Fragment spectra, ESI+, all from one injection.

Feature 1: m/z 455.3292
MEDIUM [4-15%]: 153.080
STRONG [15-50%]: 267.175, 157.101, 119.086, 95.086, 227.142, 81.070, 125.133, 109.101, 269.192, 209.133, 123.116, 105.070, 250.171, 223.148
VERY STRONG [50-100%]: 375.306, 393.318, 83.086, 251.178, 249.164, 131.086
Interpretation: Fragments with one fitting formula: 157.101 C12H13+, 131.086 C10H11+, 125.133 C9H17+, 123.116 C9H15+, 119.086 C9H11+, 109.101 C8H13+, 105.070 C8H9+, 95.086 C7H11+, 83.086 C6H11+, 81.070 C6H9+. Retention time: 349 s.

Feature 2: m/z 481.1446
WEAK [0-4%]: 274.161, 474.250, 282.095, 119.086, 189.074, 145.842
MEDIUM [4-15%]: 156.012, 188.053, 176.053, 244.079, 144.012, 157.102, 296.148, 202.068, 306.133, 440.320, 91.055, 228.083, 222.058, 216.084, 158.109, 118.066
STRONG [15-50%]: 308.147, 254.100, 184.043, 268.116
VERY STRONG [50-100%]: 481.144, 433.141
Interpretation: Mass differences fit CH4S to 433.141. Fragments with one fitting formula: 91.055 C7H7+. Retention time: 435 s.

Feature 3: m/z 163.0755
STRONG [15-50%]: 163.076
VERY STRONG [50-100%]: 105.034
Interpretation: Ion C10H11O2+, likely [M+H]+ of C10H10O2; structure open. Retention time: 313 s.
Fragment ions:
  105.034 = C7H5O+ (C3H6O lost)
  163.076 = C10H11O2+ (precursor)
Ranked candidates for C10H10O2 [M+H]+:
  Benzoylacetone, CC(=O)CC(=O)c1ccccc1 0.30
  Allyl benzoate, C=CCOC(=O)c1ccccc1 0.22
  1-(7-methoxycyclohepta-1,3,4,6-tetraen-1-yl)ethanone, COC1=CC=C=CC=C1C(C)=O 0.09
  something else 0.39

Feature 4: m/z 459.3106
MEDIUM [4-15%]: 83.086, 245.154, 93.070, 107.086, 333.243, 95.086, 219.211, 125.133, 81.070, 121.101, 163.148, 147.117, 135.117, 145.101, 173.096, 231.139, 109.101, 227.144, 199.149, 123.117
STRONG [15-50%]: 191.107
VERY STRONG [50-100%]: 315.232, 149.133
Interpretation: [M+H]+ of C28H42O5; a weak lead is Chaxine B, CC(C)C(C)C=CC(C)C1CCC2C(=CC(=O)OC3(C)CCC(O)CC3=O)C(=O)CCC21C or something close to it. Retention time: 410 s.
Fragment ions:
  81.070 = C6H9+
  83.086 = C6H11+
  93.070 = C7H9+
  95.086 = C7H11+
  107.086 = C8H11+
  109.101 = C8H13+
  121.101 = C9H13+
  123.117 = C9H15+
  125.133 = C9H17+
  135.117 = C10H15+
  145.101 = C11H13+
  147.117 = C11H15+
  149.133 = C11H17+
  163.148 = C12H19+
  173.096 = C12H13O+
  191.107 = C12H15O2+
  199.149 = C15H19+
  219.211 = C16H27+
  227.144 = C16H19O+
  231.139 = C15H19O2+
  245.154 = C16H21O2+
  315.232 = C21H31O2+
  333.243 = C21H33O3+
Ranked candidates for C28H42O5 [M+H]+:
  Chaxine B, CC(C)C(C)C=CC(C)C1CCC2C(=CC(=O)OC3(C)CCC(O)CC3=O)C(=O)CCC21C 0.41
  CC(C)C(C)C=CC(C)C1CCC2C(=CC(=O)OC3CCC(C)(O)C(=O)C3)C(=O)CCC21C 0.16
  something else 0.43

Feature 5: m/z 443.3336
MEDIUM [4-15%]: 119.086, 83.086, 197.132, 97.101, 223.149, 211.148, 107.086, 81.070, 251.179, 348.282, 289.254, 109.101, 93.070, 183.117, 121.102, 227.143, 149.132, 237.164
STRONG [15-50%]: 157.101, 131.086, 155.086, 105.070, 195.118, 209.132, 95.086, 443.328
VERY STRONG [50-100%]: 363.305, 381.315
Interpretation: Fragments with one fitting formula: 157.101 C12H13+, 155.086 C12H11+, 149.132 C11H17+, 131.086 C10H11+, 121.102 C9H13+, 119.086 C9H11+, 109.101 C8H13+, 107.086 C8H11+, 105.070 C8H9+, 97.101 C7H13+, 95.086 C7H11+, 93.070 C7H9+, 83.086 C6H11+, 81.070 C6H9+. Retention time: 346 s.

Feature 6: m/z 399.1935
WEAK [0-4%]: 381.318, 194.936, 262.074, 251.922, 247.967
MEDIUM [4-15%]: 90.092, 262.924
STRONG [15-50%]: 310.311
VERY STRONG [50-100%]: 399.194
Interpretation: Best ion formula, uncertain: C25H28NaO3+. Another ion of the same compound would help confirm this. Retention time: 373 s.

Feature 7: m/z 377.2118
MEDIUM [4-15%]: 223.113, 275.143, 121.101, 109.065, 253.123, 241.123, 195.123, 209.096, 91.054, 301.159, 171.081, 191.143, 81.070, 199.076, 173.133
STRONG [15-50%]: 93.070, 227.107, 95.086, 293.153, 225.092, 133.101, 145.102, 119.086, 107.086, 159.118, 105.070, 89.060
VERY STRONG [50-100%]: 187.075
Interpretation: Best ion formula, uncertain: C25H29O3+. Retention time: 373 s.
Fragment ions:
  81.070 = C6H9+
  91.054 = C7H7+
  93.070 = C7H9+
  95.086 = C7H11+
  105.070 = C8H9+
  107.086 = C8H11+
  109.065 = C7H9O+
  119.086 = C9H11+
  121.101 = C9H13+
  133.101 = C10H13+
  145.102 = C11H13+
  159.118 = C12H15+
  171.081 = C12H11O+
  173.133 = C13H17+
  187.075 = C12H11O2+
  191.143 = C13H19O+
  199.076 = C13H11O2+
  209.096 = C15H13O+
  223.113 = C16H15O+
  227.107 = C15H15O2+
  241.123 = C16H17O2+
  253.123 = C17H17O2+
  275.143 = C20H19O+
  293.153 = C20H21O2+ (C5H8O lost)
  301.159 = C22H21O+ (C3H8O2 lost)

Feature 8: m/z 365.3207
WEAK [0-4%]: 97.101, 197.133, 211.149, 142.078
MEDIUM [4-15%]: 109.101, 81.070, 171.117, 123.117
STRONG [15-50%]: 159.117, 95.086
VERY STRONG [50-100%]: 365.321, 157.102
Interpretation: Best ion formula, uncertain: C27H41+. Retention time: 383 s.
Fragment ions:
  81.070 = C6H9+
  95.086 = C7H11+
  97.101 = C7H13+
  109.101 = C8H13+
  123.117 = C9H15+
  157.102 = C12H13+
  159.117 = C12H15+
  171.117 = C13H15+
  197.133 = C15H17+
  211.149 = C16H19+
  365.321 = C27H41+ (precursor)

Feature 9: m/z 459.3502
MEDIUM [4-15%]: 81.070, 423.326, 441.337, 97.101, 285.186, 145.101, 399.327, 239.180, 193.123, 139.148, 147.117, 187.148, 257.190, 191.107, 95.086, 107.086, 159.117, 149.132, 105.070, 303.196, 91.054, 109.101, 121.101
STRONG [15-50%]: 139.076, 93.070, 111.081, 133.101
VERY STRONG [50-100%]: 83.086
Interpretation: Fragments with one fitting formula: 159.117 C12H15+, 149.132 C11H17+, 147.117 C11H15+, 145.101 C11H13+, 139.148 C10H19+, 139.076 C8H11O2+, 133.101 C10H13+, 111.081 C7H11O+, 107.086 C8H11+, 105.070 C8H9+, 97.101 C7H13+, 95.086 C7H11+, 93.070 C7H9+, 83.086 C6H11+, 81.070 C6H9+. Tentative formulas, best first: C26H51O4S+ (score 0.24, explains 78%). Retention time: 424 s.

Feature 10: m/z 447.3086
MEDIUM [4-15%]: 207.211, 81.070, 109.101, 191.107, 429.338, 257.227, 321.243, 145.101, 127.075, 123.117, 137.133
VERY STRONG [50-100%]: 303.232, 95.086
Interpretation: Fragments with one fitting formula: 145.101 C11H13+, 137.133 C10H17+, 127.075 C7H11O2+, 123.117 C9H15+, 109.101 C8H13+, 95.086 C7H11+, 81.070 C6H9+. Tentative formulas, best first: C25H44NaO5+ (score 0.08, explains 90%). Retention time: 403 s.

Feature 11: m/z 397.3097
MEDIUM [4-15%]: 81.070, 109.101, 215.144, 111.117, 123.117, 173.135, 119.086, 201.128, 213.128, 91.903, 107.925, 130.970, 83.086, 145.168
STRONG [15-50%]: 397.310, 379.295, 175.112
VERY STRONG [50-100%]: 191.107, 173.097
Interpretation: Ion C27H41O2+, likely [M+H]+ of C27H40O2; structure open. Retention time: 426 s.
Fragment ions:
  81.070 = C6H9+
  83.086 = C6H11+
  109.101 = C8H13+
  111.117 = C8H15+
  119.086 = C9H11+
  123.117 = C9H15+
  173.097 = C12H13O+
  175.112 = C12H15O+
  191.107 = C12H15O2+
  201.128 = C14H17O+
  213.128 = C15H17O+
  215.144 = C15H19O+
  397.310 = C27H41O2+ (precursor)
Ranked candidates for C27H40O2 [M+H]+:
  CC(C)=CCCC(C)C1CCC2C3=C(CCC21C)C1(C)CCC(O)CC1=CC3=O (in silico) 0.13
  something else 0.87

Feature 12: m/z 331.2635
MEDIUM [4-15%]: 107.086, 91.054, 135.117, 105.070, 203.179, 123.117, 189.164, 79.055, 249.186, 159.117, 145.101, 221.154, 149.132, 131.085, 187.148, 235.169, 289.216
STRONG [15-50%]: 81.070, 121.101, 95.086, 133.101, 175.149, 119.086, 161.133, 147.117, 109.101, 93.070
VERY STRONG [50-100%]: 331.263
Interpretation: A weak lead: FA 22:4;O, C22H36O3, [M+H-H2O]+. Retention time: 423 s.
Fragment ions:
  79.055 = C6H7+
  81.070 = C6H9+
  91.054 = C7H7+
  93.070 = C7H9+
  95.086 = C7H11+
  105.070 = C8H9+
  107.086 = C8H11+
  109.101 = C8H13+
  119.086 = C9H11+
  121.101 = C9H13+
  123.117 = C9H15+
  131.085 = C10H11+
  133.101 = C10H13+
  135.117 = C10H15+
  145.101 = C11H13+
  147.117 = C11H15+
  149.132 = C11H17+
  159.117 = C12H15+
  161.133 = C12H17+
  175.149 = C13H19+
  187.148 = C14H19+
  189.164 = C14H21+
  203.179 = C15H23+
  221.154 = C14H21O2+
  235.169 = C15H23O2+ (C7H12 lost)
  249.186 = C16H25O2+ (C6H10 lost)
  289.216 = C19H29O2+ (C3H6 lost)
  331.263 = C22H35O2+ (precursor)

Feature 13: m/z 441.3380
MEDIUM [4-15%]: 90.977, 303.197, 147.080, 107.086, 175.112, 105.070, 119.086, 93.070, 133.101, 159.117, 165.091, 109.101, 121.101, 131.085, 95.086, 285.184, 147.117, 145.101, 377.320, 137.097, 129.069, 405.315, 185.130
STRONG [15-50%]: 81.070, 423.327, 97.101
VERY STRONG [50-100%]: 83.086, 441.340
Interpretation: Mass differences fit H2O to 423.327. Tentative formulas, best first: C29H45O3+ (score 0.89, explains 95%). Assuming C29H45O3+: peaks explained: 423.327 C29H43O2+, 405.315 C29H41O+, 377.320 C28H41+, 303.197 C19H27O3+, 285.184 C19H25O2+, 175.112 C12H15O+, 165.091 C10H13O2+, 159.117 C12H15+, 147.117 C11H15+, 147.080 C10H11O+, 145.101 C11H13+, 137.097 C9H13O+, 133.101 C10H13+, 131.085 C10H11+, 129.069 C10H9+, 121.101 C9H13+, 119.086 C9H11+, 109.101 C8H13+, 107.086 C8H11+, 105.070 C8H9+, 97.101 C7H13+, 95.086 C7H11+, 93.070 C7H9+, 83.086 C6H11+, 81.070 C6H9+. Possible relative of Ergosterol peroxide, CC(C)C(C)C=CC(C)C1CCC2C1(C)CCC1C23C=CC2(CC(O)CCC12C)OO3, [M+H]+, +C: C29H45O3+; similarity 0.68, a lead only. Retention time: 380 s.

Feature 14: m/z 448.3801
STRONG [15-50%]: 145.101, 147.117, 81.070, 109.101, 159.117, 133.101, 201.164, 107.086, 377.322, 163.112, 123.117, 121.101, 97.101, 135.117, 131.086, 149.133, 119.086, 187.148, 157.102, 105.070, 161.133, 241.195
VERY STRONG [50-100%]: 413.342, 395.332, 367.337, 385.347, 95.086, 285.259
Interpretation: Best ion formula, uncertain: C28H50NO3+. Likely class: Steroids and steroid derivatives. Retention time: 440 s.
Fragment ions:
  81.070 = C6H9+
  95.086 = C7H11+
  97.101 = C7H13+
  105.070 = C8H9+
  107.086 = C8H11+
  109.101 = C8H13+
  119.086 = C9H11+
  121.101 = C9H13+
  123.117 = C9H15+
  131.086 = C10H11+
  133.101 = C10H13+
  135.117 = C10H15+
  145.101 = C11H13+
  147.117 = C11H15+
  149.133 = C11H17+
  157.102 = C12H13+
  159.117 = C12H15+
  161.133 = C12H17+
  163.112 = C11H15O+
  187.148 = C14H19+
  201.164 = C15H21+
  241.195 = C18H25+
  285.259 = C21H33+
  367.337 = C27H43+ (CH7NO3 lost)
  385.347 = C27H45O+ (CH5NO2 lost)
  395.332 = C28H43O+ (2 H2O + NH3 lost)
  413.342 = C28H45O2+ (H2O + NH3 lost)

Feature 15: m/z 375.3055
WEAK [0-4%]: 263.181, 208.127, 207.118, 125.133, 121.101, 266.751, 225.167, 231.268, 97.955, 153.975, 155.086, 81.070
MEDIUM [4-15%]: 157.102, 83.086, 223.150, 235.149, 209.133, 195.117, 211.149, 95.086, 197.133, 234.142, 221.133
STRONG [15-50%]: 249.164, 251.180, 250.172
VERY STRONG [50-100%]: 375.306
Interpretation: Best ion formula, uncertain: C28H39+. A better scan would help confirm this. Retention time: 404 s.
Fragment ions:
  81.070 = C6H9+
  83.086 = C6H11+
  95.086 = C7H11+
  121.101 = C9H13+
  125.133 = C9H17+
  155.086 = C12H11+
  157.102 = C12H13+
  195.117 = C15H15+
  197.133 = C15H17+
  207.118 = C16H15+
  209.133 = C16H17+
  211.149 = C16H19+
  221.133 = C17H17+
  235.149 = C18H19+
  249.164 = C19H21+
  250.172 = C19H22+•
  251.180 = C19H23+
  263.181 = C20H23+
  375.306 = C28H39+ (precursor)

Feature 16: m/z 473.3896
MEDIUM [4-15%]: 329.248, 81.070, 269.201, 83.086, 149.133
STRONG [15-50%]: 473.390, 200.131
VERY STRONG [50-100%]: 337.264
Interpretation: Tentative formulas, best first: C33H49N2+ (score 0.59, explains 84%). Assuming C33H49N2+: fragment formulas: 337.264 C23H33N2+, 269.201 C18H25N2+, 149.133 C11H17+, 83.086 C6H11+, 81.070 C6H9+. Retention time: 439 s.

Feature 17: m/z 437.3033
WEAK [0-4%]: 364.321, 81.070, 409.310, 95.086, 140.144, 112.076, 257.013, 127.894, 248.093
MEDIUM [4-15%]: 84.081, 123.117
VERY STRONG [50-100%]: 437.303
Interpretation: Fragments with one fitting formula: 140.144 C9H18N+, 123.117 C9H15+, 112.076 C6H10NO+, 95.086 C7H11+, 84.081 C5H10N+, 81.070 C6H9+. Possible markers: 84.081 (lysine or pipecolate immonium). Retention time: 411 s.

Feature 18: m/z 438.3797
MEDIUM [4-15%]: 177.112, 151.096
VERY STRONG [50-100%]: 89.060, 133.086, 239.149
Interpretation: Ion C23H52NO6+, likely [M+NH4]+ of C23H48O6; structure open. Likely class: Organooxygen compounds. Retention time: 370 s.
Fragment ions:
  151.096 = C6H15O4+
  239.149 = C10H23O6+
Ranked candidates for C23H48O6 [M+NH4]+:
  2-[2-[2-[2-(2-tridecoxyethoxy)ethoxy]ethoxy]ethoxy]ethanol, CCCCCCCCCCCCCOCCOCCOCCOCCOCCO 0.20
  CCCCCCCCCCCC(C)OCCOCCOCCOCCOCCO (in silico) 0.11
  something else 0.69

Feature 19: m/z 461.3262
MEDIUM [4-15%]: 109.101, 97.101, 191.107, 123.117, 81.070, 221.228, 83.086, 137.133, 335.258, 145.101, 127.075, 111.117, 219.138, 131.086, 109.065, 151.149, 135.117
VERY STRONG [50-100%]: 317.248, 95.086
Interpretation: Ion C28H45O5+, likely [M+H]+ of C28H44O5; structure open. Retention time: 421 s.
Fragment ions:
  81.070 = C6H9+
  83.086 = C6H11+
  95.086 = C7H11+
  97.101 = C7H13+
  109.065 = C7H9O+
  109.101 = C8H13+
  111.117 = C8H15+
  123.117 = C9H15+
  127.075 = C7H11O2+
  131.086 = C10H11+
  135.117 = C10H15+
  137.133 = C10H17+
  145.101 = C11H13+
  151.149 = C11H19+
  191.107 = C12H15O2+
  219.138 = C14H19O2+
  317.248 = C21H33O2+
  335.258 = C21H35O3+
Ranked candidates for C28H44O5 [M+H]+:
  Chaxine D, CC(C)C(C)CCC(C)C1CCC2C(=CC(=O)OC3(C)CCC(O)CC3=O)C(=O)CCC21C 0.37
  something else 0.63

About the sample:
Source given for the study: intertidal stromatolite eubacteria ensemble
Acquired on: Q Exactive
Preparation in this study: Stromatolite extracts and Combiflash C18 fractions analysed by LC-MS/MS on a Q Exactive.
Sample metadata: setting: intertidal pool
Study: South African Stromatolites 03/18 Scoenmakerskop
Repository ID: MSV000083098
